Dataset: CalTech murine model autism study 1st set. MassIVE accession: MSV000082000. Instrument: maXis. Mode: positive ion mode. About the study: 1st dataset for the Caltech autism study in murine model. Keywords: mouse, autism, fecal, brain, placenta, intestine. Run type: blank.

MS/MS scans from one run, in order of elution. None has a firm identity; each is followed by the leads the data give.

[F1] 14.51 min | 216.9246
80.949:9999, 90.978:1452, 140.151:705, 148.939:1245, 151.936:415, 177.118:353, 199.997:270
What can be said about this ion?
Reads as salt cluster ion (C2H2O4ClNa4+). Estimated probability 0.97.

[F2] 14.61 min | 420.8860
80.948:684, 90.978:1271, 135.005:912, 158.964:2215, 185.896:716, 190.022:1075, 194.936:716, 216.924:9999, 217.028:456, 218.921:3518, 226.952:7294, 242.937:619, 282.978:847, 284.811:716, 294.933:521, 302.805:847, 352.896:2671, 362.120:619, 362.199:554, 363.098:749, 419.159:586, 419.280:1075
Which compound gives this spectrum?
Likely inorganic or metal-containing ion. Estimated probability 0.80.

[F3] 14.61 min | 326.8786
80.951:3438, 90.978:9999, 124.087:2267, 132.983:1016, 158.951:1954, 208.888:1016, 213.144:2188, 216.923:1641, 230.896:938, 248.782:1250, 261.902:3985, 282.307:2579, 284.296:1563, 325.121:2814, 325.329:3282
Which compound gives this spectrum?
Reads as salt cluster ion (C2H4O4Cl2F3Na3K+). A better scan would help confirm this. Estimated probability 0.88.

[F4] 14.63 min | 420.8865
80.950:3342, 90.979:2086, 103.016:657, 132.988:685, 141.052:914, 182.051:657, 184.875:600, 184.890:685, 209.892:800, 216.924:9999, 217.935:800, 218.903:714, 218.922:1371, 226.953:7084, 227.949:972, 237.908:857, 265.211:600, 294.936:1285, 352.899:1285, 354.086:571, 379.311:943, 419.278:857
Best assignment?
Likely inorganic or metal-containing ion. A better scan would help confirm this. Estimated probability 0.59.

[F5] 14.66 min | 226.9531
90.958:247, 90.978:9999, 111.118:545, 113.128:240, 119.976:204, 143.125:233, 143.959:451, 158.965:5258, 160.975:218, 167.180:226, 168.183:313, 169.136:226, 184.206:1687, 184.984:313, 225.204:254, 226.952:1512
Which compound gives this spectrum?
Likely inorganic or metal-containing ion. Estimated probability 0.80.

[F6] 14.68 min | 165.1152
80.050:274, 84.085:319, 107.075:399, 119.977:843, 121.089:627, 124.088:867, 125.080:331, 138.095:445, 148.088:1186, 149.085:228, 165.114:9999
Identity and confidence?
Mass differences fit NH3 to 148.088.

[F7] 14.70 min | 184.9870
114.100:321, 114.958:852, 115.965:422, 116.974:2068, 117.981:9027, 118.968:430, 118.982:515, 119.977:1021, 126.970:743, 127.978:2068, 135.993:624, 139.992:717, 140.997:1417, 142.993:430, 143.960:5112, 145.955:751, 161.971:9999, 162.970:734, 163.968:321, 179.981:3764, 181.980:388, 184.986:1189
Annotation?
Likely inorganic or metal-containing ion. Estimated probability 0.80.

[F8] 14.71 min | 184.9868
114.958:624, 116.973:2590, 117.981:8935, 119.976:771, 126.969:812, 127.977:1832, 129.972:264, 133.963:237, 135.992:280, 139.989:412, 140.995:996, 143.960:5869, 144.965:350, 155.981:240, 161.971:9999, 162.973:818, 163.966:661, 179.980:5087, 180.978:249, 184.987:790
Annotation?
Likely inorganic or metal-containing ion. Estimated probability 0.80.

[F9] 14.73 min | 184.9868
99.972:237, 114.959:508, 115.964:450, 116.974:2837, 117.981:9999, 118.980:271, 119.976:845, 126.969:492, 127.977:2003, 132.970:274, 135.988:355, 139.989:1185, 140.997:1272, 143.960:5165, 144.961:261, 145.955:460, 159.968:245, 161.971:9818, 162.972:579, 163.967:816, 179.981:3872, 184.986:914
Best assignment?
Likely inorganic or metal-containing ion. Estimated probability 0.80.

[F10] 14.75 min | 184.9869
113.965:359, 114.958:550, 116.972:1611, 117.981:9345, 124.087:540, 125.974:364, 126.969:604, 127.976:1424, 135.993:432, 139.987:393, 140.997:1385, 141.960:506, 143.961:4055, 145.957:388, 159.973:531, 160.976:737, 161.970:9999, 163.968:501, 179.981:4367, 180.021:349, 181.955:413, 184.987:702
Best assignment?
Likely inorganic or metal-containing ion. Estimated probability 0.80.

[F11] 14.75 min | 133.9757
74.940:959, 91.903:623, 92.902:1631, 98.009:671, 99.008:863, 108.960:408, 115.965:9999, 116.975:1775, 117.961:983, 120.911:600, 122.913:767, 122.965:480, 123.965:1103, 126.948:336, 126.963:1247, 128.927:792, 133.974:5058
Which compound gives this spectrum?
Likely inorganic or metal-containing ion. Estimated probability 0.80.

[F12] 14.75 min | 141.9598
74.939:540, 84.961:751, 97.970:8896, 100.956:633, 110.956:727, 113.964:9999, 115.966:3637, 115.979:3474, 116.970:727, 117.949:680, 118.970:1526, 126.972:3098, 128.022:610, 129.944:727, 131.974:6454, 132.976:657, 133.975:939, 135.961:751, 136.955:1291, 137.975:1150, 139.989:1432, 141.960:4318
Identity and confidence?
Likely inorganic or metal-containing ion. Estimated probability 0.80.

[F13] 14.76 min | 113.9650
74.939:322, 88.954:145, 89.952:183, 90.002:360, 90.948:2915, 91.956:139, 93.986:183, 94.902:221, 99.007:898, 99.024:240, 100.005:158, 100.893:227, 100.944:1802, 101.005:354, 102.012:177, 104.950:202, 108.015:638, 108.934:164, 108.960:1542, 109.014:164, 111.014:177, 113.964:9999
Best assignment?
Reads as iron adduct ion (FeC2H4NO+). Estimated probability 0.96.

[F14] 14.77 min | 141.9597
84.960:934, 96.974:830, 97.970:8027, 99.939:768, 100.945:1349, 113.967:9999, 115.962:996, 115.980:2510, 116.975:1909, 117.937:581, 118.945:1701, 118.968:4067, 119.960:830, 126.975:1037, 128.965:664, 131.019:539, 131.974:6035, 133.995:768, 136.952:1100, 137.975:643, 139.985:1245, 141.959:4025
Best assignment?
Likely inorganic or metal-containing ion. Estimated probability 0.80.

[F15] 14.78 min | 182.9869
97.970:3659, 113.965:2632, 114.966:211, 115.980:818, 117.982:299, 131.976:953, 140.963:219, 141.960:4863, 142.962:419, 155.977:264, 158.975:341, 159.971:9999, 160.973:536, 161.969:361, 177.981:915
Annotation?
Likely inorganic or metal-containing ion. Estimated probability 0.80.

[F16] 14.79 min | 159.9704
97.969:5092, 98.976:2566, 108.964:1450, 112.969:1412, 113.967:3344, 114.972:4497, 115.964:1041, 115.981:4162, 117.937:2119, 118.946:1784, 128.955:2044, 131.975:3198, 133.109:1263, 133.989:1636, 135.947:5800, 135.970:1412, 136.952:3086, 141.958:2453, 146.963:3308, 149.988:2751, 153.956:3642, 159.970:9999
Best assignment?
Best ion formula, uncertain: C4H2NO4S+. A better scan would help confirm this.

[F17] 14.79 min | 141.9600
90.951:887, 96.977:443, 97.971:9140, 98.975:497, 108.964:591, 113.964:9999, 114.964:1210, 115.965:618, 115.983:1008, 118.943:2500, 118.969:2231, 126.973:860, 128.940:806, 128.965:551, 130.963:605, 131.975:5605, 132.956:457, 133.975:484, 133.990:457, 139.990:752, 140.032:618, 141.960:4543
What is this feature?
Likely inorganic or metal-containing ion. Estimated probability 0.80.

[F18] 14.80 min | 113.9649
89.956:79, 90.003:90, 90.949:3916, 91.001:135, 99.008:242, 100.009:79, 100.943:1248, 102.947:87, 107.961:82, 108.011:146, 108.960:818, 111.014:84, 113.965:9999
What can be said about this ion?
Reads as iron adduct ion (FeC2H4NO+). Estimated probability 0.96.

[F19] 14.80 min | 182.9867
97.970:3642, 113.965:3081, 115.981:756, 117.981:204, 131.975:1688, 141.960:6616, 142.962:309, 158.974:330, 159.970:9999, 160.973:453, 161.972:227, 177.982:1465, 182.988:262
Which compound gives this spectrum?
Likely inorganic or metal-containing ion. Estimated probability 0.80.

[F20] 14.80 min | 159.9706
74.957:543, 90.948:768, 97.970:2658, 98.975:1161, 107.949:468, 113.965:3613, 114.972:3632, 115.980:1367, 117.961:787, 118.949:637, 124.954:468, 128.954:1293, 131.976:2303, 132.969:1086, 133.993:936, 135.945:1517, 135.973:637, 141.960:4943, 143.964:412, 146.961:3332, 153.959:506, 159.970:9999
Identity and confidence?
Likely inorganic or metal-containing ion. Estimated probability 0.80.

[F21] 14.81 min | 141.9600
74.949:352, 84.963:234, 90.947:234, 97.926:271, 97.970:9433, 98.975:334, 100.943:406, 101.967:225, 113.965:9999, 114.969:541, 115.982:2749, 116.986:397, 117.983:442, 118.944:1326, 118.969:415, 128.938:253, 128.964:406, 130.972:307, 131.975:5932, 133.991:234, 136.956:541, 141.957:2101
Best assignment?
Likely inorganic or metal-containing ion. Estimated probability 0.80.

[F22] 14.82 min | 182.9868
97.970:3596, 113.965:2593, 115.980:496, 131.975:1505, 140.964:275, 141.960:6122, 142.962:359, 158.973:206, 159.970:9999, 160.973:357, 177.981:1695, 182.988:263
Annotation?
Likely inorganic or metal-containing ion. Estimated probability 0.80.
